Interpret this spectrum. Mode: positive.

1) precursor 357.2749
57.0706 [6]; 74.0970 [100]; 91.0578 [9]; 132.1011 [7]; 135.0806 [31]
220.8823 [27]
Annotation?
Formula candidates: C19H37N2O4+ (63% of fragment height). If right, neutral C19H36N2O4, [M+H]+. Assuming C19H37N2O4+: fragment formulas: 135.0806 C9H11O+, 74.0970 C4H12N+, 57.0706 C4H9+. Retention time: 2.7 min.

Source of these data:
Listed for the study as a whole: Botrytis cinerea, Bacillus subtilis
Mass spectrometer: Q Exactive HF
Sample: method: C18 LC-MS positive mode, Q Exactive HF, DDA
Study: Botrytis-Bacillus - Interaction
MassIVE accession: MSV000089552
